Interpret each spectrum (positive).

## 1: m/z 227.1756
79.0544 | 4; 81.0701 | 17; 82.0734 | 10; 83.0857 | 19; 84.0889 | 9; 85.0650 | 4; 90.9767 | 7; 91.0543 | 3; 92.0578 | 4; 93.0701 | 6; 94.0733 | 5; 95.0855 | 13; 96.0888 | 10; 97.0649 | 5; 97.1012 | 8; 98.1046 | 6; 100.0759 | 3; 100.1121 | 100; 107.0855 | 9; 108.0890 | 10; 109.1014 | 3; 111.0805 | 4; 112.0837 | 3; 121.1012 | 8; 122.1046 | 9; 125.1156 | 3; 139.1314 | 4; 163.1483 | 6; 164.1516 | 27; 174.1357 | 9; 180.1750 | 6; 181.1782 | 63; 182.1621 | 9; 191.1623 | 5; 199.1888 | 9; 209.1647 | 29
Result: Mass differences fit H2O to 209.1647. Fragments with one fitting formula: 163.1483 C12H19+, 121.1012 C9H13+, 107.0855 C8H11+, 100.1121 C6H14N+, 97.1012 C7H13+, 95.0855 C7H11+, 93.0701 C7H9+, 83.0857 C6H11+, 81.0701 C6H9+. No formula scored well. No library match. RT 9.2 min.

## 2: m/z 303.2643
81.0701 | 3; 83.0857 | 2; 95.0856 | 2; 107.0855 | 2; 163.1482 | 7 C12H19+; 173.1326 | 3; 180.1747 | 9; 181.1588 | 4; 208.1696 | 4 C13H22NO+; 226.1803 | 100 C13H24NO2+; 258.2066 | 21 C14H28NO3+; 259.1907 | 11
Result: Best ion formula, uncertain: C16H35N2O3+. RT 9.2 min.

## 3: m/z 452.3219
81.0701 | 3; 83.0495 | 2; 83.0856 | 9 C6H11+; 85.0285 | 2; 87.0442 | 50 C4H7O2+; 89.0598 | 35 C4H9O2+; 99.0440 | 3; 101.0598 | 2; 105.0698 | 2; 109.0646 | 2; 111.0441 | 13 C6H7O2+; 113.0601 | 5 C6H9O2+; 119.0857 | 3; 125.0962 | 2; 129.0548 | 6 C6H9O3+; 131.0704 | 22 C6H11O3+; 133.0860 | 64 C6H13O3+; 149.0966 | 2; 151.0966 | 9 C6H15O4+; 155.0699 | 3; 161.0968 | 3; 167.1067 | 2; 175.0967 | 85 C8H15O4+; 193.1075 | 7 C8H17O5+; 217.1072 | 100 C10H17O5+; 219.1228 | 2; 235.1177 | 48 C10H19O6+; 253.1281 | 6 C10H21O7+; 317.1975 | 2; 335.2064 | 30 C16H31O7+; 396.0975 | 3; 429.1307 | 4; 452.3210 | 32 C22H46NO8+ precursor
Result: Likely formula C22H42O8 ([M+NH4]+, ion C22H46NO8+). RT 9.2 min.

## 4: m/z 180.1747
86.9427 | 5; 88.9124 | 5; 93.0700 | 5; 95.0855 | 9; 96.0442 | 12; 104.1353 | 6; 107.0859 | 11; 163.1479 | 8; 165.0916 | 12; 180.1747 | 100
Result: Ion formula C12H22N+; adduct and structure open. Possibly formed in the source. RT 9.2 min.

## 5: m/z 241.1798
79.0544 | 10 C6H7+; 81.0701 | 26 C6H9+; 83.0857 | 23 C6H11+; 85.0649 | 5 C5H9O+; 91.0542 | 11 C7H7+; 93.0700 | 19 C7H9+; 95.0856 | 30 C7H11+; 97.0650 | 23 C6H9O+; 97.1012 | 7 C7H13+; 99.0804 | 5 C6H11O+; 105.0699 | 12 C8H9+; 107.0856 | 24 C8H11+; 109.0645 | 5 C7H9O+; 109.1013 | 19 C8H13+; 111.0805 | 8 C7H11O+; 119.0857 | 11 C9H11+; 121.1013 | 36 C9H13+; 123.0806 | 11 C8H11O+; 123.1166 | 6 C9H15+; 125.0963 | 6 C8H13O+; 131.0856 | 22 C10H11+; 135.1167 | 14 C10H15+; 139.1113 | 5 C9H15O+; 141.0907 | 7 C8H13O2+; 145.1013 | 21 C11H13+; 147.1169 | 60 C11H15+; 149.0957 | 4; 159.1169 | 5 C12H15+; 163.1482 | 14 C12H19+; 165.1275 | 7 C11H17O+; 177.1640 | 8 C13H21+; 181.1592 | 6 C12H21O+; 187.1482 | 64 C14H19+; 191.1796 | 8; 205.1591 | 17 C14H21O+; 223.1695 | 100 C14H23O2+
Result: Tentatively the lipid FA 14:2;O (C14H24O3, [M+H]+). RT 9.2 min.

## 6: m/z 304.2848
81.0701 | 3 C6H9+; 83.0855 | 2 C6H11+; 85.0651 | 2 C5H9O+; 88.0757 | 8 C4H10NO+; 93.0701 | 2 C7H9+; 95.0855 | 5 C7H11+; 99.0443 | 2 C5H7O2+; 107.0855 | 2 C8H11+; 109.1014 | 9 C8H13+; 113.0598 | 6 C6H9O2+; 117.0547 | 3 C5H9O3+; 118.0858 | 2 C5H12NO2+; 121.1013 | 3 C9H13+; 122.0812 | 6 C4H12NO3+; 127.1118 | 7 C8H15O+; 135.1166 | 2 C10H15+; 147.1164 | 2 C11H15+; 164.1519 | 3; 174.1351 | 2; 180.1753 | 3; 181.1781 | 4; 182.1628 | 2; 209.1727 | 2; 226.1804 | 11; 227.1837 | 48; 256.2639 | 37 C16H34NO+; 259.1348 | 2; 259.2108 | 8; 260.1943 | 5; 269.1551 | 4; 271.0858 | 2; 286.1502 | 2; 286.1830 | 3; 286.2526 | 4; 287.1670 | 9; 304.2852 | 100 C17H38NO3+ precursor
Result: Ion formula C17H38NO3+; adduct and structure open. Likely class: Organonitrogen compounds. This scan alone may not settle the call. RT 9.2 min.

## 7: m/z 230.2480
81.0699 | 1; 91.9846 | 1; 95.0855 | 2 C7H11+; 109.1010 | 1 C8H13+; 112.1119 | 3 C7H14N+; 118.0868 | 1; 121.1009 | 1; 123.1171 | 1; 130.1228 | 25 C7H16NO+; 137.1326 | 4; 156.1018 | 2; 174.1127 | 6; 195.1378 | 1; 195.1747 | 2; 198.1476 | 1; 212.1144 | 2; 212.2376 | 4 C14H30N+; 213.1514 | 1; 230.2481 | 100 C14H32NO+ precursor
Result: Likely formula C14H31NO ([M+H]+, ion C14H32NO+). RT 9.2 min.

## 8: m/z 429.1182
89.0599 | 17 C4H9O2+; 133.0860 | 10 C6H13O3+; 149.0235 | 46 C8H5O3+; 193.0497 | 100 C10H9O4+; 237.0760 | 30 C12H13O5+; 281.1023 | 49 C14H17O6+
Result: Best ion formula, uncertain: C22H21O9+. Likely class: Carboxylic acids and derivatives. RT 9.2 min.

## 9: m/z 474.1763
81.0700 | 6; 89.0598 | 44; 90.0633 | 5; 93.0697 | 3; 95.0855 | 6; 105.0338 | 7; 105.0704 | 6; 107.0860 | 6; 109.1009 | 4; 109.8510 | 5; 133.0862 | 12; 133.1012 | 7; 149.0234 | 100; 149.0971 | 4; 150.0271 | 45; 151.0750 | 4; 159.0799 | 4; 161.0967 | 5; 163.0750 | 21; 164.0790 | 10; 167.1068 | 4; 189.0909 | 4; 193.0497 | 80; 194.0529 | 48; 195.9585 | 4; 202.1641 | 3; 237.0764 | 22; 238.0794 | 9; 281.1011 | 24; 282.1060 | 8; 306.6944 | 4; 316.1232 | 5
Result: Fragments with one fitting formula: 133.1012 C10H13+, 133.0862 C6H13O3+, 107.0860 C8H11+, 105.0704 C8H9+, 95.0855 C7H11+, 89.0598 C4H9O2+, 81.0700 C6H9+. Possible markers: 89.0598 (polyethylene glycol unit). No formula scored well. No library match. RT 9.3 min.

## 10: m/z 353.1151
95.0492 | 2; 95.0857 | 3; 103.0754 | 100 C5H11O2+; 107.0856 | 2; 119.0857 | 4; 149.0595 | 5 C9H9O2+; 251.0468 | 21 C12H12O4P+
Result: Likely formula C17H21O6P ([M+H]+, ion C17H22O6P+). Likely class: Organic phosphoric acids and derivatives. RT 9.3 min.
Structure candidates for C17H21O6P [M+H]+, most likely first: COCCOCCOP(=O)(Oc1ccccc1)Oc1ccccc1 (in silico) 18%; not listed 82%

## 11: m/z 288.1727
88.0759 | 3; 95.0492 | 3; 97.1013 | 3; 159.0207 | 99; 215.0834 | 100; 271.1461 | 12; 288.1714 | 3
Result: Mass differences fit NH3 to 271.1461. Tentative formulas, best first: C14H27NO3P+ (score 0.58, explains 85%); C15H27ClNO2+ (score 0.14, explains 85%). If right, neutral C14H26NO3P, [M+H]+. If C14H27NO3P+: assigned ions: 271.1461 C14H24O3P+, 215.0834 C10H16O3P+, 159.0207 C6H8O3P+. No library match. RT 9.3 min.

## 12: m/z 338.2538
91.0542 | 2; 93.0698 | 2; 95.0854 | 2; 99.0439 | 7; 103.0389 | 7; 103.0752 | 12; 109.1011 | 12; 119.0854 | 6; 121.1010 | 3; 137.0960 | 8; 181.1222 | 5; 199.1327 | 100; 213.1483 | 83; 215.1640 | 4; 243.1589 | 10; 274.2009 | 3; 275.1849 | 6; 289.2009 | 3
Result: Likely formula C16H32O6 ([M+NH4]+, ion C16H36NO6+). Some main peaks are unassigned, so the spectrum may be mixed. RT 9.3 min.

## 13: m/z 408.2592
87.0442 | 4; 103.0754 | 3; 109.1013 | 11 C8H13+; 117.0547 | 100 C5H9O3+; 155.1067 | 3; 173.1175 | 4; 181.1224 | 3; 199.1329 | 13 C11H19O3+; 271.1542 | 15; 315.1805 | 53 C16H27O6+
Result: Likely formula C19H34O8 ([M+NH4]+, ion C19H38NO8+). RT 9.4 min.

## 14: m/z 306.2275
81.0699 | 15 C6H9+; 83.0858 | 7 C6H11+; 85.0650 | 12 C5H9O+; 95.0856 | 17 C7H11+; 99.0441 | 16 C5H7O2+; 103.0392 | 8 C4H7O3+; 103.0754 | 15 C5H11O2+; 107.0855 | 7 C8H11+; 109.1014 | 22 C8H13+; 119.0857 | 16 C9H11+; 121.1013 | 14 C9H13+; 129.0909 | 9 C7H13O2+; 133.1013 | 8 C10H13+; 137.0967 | 13 C9H13O+; 147.1169 | 11 C11H15+; 154.1228 | 8 C9H16NO+; 161.1327 | 7 C12H17+; 165.1274 | 8 C11H17O+; 173.1328 | 10 C13H17+; 183.1380 | 12; 197.1333 | 7; 199.1330 | 100; 201.1484 | 7 C11H21O3+; 213.1284 | 6; 213.1486 | 100 C12H21O3+; 215.1437 | 7; 215.1644 | 10 C12H23O3+; 233.1540 | 11; 243.1579 | 7; 253.1167 | 27; 257.1751 | 24 C14H25O4+; 261.1852 | 20; 271.1284 | 9; 271.1704 | 24; 274.2014 | 13 C14H28NO4+; 289.1807 | 43
Result: Ion formula C15H32NO5+; adduct and structure open. Another ion of the same compound would help confirm this. RT 9.4 min.

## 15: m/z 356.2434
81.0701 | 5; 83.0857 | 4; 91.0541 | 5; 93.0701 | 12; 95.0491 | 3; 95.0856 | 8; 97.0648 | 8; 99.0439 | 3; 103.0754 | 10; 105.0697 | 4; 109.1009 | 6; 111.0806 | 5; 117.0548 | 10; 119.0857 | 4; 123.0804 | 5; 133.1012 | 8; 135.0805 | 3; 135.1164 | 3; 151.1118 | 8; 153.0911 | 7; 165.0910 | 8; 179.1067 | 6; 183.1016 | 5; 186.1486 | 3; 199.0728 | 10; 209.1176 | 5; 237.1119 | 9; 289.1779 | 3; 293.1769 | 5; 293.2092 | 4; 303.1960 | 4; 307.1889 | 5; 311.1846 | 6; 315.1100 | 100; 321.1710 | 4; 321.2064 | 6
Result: Likely formula C19H30O5 ([M+NH4]+, ion C19H34NO5+). Some main peaks are unassigned, so the spectrum may be mixed. RT 9.4 min.

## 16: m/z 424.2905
83.0494 | 4 C5H7O+; 85.0649 | 3; 89.0599 | 4 C4H9O2+; 97.1013 | 3; 101.0597 | 4 C5H9O2+; 101.0962 | 4; 111.0442 | 31 C6H7O2+; 115.1119 | 44 C7H15O+; 117.0910 | 11 C6H13O2+; 129.0547 | 11 C6H9O3+; 155.0705 | 32 C8H11O3+; 156.1019 | 3; 169.0863 | 14 C9H13O3+; 173.0810 | 53 C8H13O4+; 173.1538 | 60 C10H21O2+; 187.0965 | 7 C9H15O4+; 191.1642 | 27 C10H23O3+; 199.0962 | 6 C10H15O4+; 217.1072 | 55 C10H17O5+; 275.1492 | 100
Result: Likely formula C20H38O8 ([M+NH4]+, ion C20H42NO8+). RT 9.4 min.

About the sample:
Source given for the study: environmental samples
MS platform: Q Exactive
Study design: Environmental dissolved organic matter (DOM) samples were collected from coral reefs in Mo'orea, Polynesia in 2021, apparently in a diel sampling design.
Run details: setting: coral reef; material: reef water dissolved organic matter
Data set: Moorea2021 Diel PearlJam Recharge
